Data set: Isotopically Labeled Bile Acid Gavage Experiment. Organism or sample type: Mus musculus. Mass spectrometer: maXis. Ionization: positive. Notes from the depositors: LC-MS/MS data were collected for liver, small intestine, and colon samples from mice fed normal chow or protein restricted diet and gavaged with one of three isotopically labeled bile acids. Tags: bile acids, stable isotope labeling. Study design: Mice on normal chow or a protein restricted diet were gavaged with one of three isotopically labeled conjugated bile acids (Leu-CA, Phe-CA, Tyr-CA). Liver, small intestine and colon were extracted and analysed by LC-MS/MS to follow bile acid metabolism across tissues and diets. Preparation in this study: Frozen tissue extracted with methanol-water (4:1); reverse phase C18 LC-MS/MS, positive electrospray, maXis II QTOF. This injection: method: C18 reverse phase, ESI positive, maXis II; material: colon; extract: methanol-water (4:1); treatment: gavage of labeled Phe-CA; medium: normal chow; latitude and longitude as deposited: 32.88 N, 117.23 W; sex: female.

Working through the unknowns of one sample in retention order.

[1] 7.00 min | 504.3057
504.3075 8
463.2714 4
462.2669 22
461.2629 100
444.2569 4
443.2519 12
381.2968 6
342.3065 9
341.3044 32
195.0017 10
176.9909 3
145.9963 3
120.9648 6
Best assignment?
Ion formula C23H48NNaO7P+; adduct and structure open. A better scan would help confirm this.

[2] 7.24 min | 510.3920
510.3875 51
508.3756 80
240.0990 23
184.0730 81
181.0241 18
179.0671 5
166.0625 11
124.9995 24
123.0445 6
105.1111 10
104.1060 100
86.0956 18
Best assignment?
Ion formula C26H57NO6P+; adduct and structure open. A better scan would help confirm this.

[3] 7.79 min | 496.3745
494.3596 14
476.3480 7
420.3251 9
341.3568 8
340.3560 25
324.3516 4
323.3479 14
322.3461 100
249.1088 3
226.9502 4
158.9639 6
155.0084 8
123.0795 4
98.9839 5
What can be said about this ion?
Ion formula C25H55NO6P+; adduct and structure open. A better scan would help confirm this.

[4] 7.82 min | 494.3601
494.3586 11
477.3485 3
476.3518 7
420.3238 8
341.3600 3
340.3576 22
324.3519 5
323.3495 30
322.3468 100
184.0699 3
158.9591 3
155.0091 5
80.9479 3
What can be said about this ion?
Tentative composition C25H53NO6P+. The call may need more than this one scan.

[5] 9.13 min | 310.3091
228.2408 16
200.2002 18 C12H26NO+
184.8861 23
163.1451 16
149.1303 15
130.1218 15 C7H16NO+
128.1048 16
121.0625 18
116.1055 50 C6H14NO+
102.0901 100 C5H12NO+
95.0840 29 C7H11+
88.0750 48 C4H10NO+
85.0991 20
83.0843 16 C6H11+
Best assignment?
Tentative composition C20H40NO+.
